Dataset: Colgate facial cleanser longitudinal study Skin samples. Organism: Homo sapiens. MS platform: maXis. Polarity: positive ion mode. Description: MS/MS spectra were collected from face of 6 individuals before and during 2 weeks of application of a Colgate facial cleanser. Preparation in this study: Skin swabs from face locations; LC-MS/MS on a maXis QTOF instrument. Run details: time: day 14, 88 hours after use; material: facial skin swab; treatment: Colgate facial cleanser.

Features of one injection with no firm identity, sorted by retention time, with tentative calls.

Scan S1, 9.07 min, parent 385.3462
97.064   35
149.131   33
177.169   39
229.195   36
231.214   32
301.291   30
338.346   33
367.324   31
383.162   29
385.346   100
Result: Tentative composition C27H45O+. Some main peaks are unassigned, so the spectrum may be mixed.

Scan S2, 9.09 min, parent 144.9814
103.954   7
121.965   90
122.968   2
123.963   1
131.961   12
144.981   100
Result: Likely inorganic or metal-containing ion. Confidence 0.80.

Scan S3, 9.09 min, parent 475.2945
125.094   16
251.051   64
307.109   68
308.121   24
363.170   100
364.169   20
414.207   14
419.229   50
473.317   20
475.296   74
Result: Ion formula C28H44O4P+; adduct and structure open. This scan alone may not settle the call.

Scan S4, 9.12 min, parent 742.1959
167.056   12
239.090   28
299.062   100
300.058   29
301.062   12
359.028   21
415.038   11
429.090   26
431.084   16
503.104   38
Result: Likely siloxane background ion. Confidence 0.95.

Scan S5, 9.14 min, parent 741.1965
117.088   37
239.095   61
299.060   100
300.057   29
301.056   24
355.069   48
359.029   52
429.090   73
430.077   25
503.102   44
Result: Likely siloxane background ion. This scan alone may not settle the call. Confidence 0.93.

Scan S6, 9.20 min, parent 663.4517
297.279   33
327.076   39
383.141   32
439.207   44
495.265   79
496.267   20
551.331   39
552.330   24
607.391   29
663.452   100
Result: [M+H]+ of C42H63O4P; probably Tris(2,4-di-tert-butylphenyl)phosphate, CC(C)(C)c1ccc(OP(=O)(Oc2ccc(C(C)(C)C)cc2C(C)(C)C)Oc2ccc(C(C)(C)C)cc2C(C)(C)C)c(C(C)(C)C)c1 or a near isomer. Confidence 0.73.
Possible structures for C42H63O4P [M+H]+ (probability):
Tris(2,4-di-tert-butylphenyl)phosphate, CC(C)(C)c1ccc(OP(=O)(Oc2ccc(C(C)(C)C)cc2C(C)(C)C)Oc2ccc(C(C)(C)C)cc2C(C)(C)C)c(C(C)(C)C)c1 (0.32)
tris(3,4-ditert-butylphenyl) phosphate, CC(C)(C)c1ccc(OP(=O)(Oc2ccc(C(C)(C)C)c(C(C)(C)C)c2)Oc2ccc(C(C)(C)C)c(C(C)(C)C)c2)cc1C(C)(C)C (0.04)
tris(3,5-ditert-butylphenyl) phosphate, CC(C)(C)c1cc(OP(=O)(Oc2cc(C(C)(C)C)cc(C(C)(C)C)c2)Oc2cc(C(C)(C)C)cc(C(C)(C)C)c2)cc(C(C)(C)C)c1 (0.04)
tris(2,6-ditert-butylphenyl) phosphate, CC(C)(C)c1cccc(C(C)(C)C)c1OP(=O)(Oc1c(C(C)(C)C)cccc1C(C)(C)C)Oc1c(C(C)(C)C)cccc1C(C)(C)C (0.03)
something else (0.57)
Peak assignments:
m/z 663.452 C42H64O4P+ (precursor)
m/z 607.391 C38H56O4P+ (C4H8 lost)
m/z 551.331 C34H48O4P+
m/z 495.265 C30H40O4P+
m/z 383.141 C22H24O4P+
m/z 327.076 C18H16O4P+

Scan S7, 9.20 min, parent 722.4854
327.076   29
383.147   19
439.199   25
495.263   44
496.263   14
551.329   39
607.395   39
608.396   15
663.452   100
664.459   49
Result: Tentative composition C44H69NO5P+. Confidence 0.58.
Peak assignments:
m/z 663.452 C42H64O4P+ (C2H5NO lost)
m/z 551.329 C34H48O4P+
m/z 496.263 C29H39NO4P+
m/z 495.263 C30H40O4P+
m/z 439.199 C26H32O4P+
m/z 327.076 C18H16O4P+

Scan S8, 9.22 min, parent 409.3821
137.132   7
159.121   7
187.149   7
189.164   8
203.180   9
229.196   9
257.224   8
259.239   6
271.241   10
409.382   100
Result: Tentative composition C30H49+. Confidence 0.84.
Peak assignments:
m/z 409.382 C30H49+ (precursor)
m/z 271.241 C20H31+
m/z 229.196 C17H25+
m/z 203.180 C15H23+
m/z 189.164 C14H21+
m/z 187.149 C14H19+
m/z 137.132 C10H17+

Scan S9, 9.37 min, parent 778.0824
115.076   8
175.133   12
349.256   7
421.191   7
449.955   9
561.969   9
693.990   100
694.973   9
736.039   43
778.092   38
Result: Losses from the precursor: C3H6 to 736.039. By mass alone: 115.076 C6H11O2+. Formula: undetermined. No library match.

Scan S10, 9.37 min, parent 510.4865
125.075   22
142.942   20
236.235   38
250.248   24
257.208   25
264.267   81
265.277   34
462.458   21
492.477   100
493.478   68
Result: Likely formula C32H63NO3 ([M+H]+, ion C32H64NO3+).

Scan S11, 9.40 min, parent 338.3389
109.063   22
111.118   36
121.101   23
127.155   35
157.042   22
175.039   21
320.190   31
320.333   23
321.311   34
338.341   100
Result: Tentative composition C22H44NO+. This scan alone may not settle the call.

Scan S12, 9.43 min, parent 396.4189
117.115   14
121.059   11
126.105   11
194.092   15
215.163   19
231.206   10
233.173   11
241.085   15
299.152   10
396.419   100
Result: Tentative composition C26H54NO+. This scan alone may not settle the call.

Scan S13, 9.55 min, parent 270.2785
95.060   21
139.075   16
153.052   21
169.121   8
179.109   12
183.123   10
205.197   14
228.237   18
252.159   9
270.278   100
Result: Ion formula C17H36NO+; adduct and structure open. This scan alone may not settle the call.

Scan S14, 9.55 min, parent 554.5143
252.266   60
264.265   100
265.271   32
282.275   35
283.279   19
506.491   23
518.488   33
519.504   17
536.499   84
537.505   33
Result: Ion formula C34H68NO4+; adduct and structure open. Some main peaks are unassigned, so the spectrum may be mixed.

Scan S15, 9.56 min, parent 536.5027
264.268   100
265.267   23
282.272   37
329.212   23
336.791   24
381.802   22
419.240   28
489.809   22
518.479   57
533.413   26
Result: Tentative composition C34H66NO3+. Some main peaks are unassigned, so the spectrum may be mixed.

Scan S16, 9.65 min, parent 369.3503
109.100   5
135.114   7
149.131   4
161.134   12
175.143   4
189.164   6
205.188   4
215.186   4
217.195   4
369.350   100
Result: Ion formula C27H45+; adduct and structure open.

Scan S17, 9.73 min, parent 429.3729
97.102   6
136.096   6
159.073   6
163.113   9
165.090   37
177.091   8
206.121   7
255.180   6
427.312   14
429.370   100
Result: Ion formula C29H49O2+; adduct and structure open.

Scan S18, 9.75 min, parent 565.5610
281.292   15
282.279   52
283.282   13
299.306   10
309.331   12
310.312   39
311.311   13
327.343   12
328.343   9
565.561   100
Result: Tentatively N-[2-(hexadecanoylamino)ethyl]octadecanamide, CCCCCCCCCCCCCCCCCC(=O)NCCNC(=O)CCCCCCCCCCCCCCC or a related isomer (C36H72N2O2, [M+H]+). This scan alone may not settle the call. Confidence 0.69.
Possible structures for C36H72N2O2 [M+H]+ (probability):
N-[2-(hexadecanoylamino)ethyl]octadecanamide, CCCCCCCCCCCCCCCCCC(=O)NCCNC(=O)CCCCCCCCCCCCCCC (0.69)
something else (0.31)
Peak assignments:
m/z 565.561 C36H73N2O2+ (precursor)
m/z 310.312 C20H40NO+
m/z 299.306 C18H39N2O+
m/z 282.279 C18H36NO+

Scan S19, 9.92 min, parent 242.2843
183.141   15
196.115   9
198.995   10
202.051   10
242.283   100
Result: Ion formula C16H36N+; adduct and structure open.

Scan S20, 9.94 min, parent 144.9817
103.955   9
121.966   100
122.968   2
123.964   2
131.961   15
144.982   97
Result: Tentative composition C5H2N2NaS+. This scan alone may not settle the call. Some main peaks are unassigned, so the spectrum may be mixed.

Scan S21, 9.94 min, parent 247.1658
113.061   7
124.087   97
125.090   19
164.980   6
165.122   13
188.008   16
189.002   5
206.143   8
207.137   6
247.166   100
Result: Ion formula C12H19N6+; adduct and structure open. This scan alone may not settle the call. Confidence 0.97.
Peak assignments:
m/z 247.166 C12H19N6+ (precursor)
m/z 124.087 C6H10N3+

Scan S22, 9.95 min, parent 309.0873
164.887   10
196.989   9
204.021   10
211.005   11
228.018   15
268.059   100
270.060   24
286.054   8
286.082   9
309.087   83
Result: Tentative composition C17H14ClN4+. This scan alone may not settle the call. Some main peaks are unassigned, so the spectrum may be mixed.

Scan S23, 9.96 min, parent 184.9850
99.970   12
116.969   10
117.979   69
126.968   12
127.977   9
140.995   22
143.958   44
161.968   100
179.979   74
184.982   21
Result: Likely inorganic or metal-containing ion. Confidence 0.80.

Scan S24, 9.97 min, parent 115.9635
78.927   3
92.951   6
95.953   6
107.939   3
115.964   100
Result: Likely inorganic or metal-containing ion. This scan alone may not settle the call. Confidence 0.68.

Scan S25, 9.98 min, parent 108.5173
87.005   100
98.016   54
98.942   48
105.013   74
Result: Likely inorganic or metal-containing ion. This scan alone may not settle the call. Confidence 0.77.

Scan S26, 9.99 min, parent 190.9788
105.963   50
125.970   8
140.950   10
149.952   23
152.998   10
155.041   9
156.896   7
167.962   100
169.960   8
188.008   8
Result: Likely inorganic or metal-containing ion. Confidence 0.80.

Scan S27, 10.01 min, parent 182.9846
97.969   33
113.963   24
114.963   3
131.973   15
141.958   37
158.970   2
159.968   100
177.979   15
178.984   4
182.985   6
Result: Likely inorganic or metal-containing ion. Confidence 0.80.

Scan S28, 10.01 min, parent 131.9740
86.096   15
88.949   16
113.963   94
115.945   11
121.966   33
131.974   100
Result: Likely iron adduct ion: FeC2H6NO2+. This scan alone may not settle the call. Confidence 0.94.

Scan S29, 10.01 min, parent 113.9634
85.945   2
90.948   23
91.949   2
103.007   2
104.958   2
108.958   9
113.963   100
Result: Likely inorganic or metal-containing ion. Confidence 0.80.

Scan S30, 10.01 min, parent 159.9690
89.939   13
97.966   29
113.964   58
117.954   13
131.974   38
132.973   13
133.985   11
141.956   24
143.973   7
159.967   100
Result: Likely inorganic or metal-containing ion. Confidence 0.80.

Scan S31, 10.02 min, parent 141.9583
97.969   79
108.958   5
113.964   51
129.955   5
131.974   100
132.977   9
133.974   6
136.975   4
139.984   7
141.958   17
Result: Likely inorganic or metal-containing ion. Confidence 0.80.
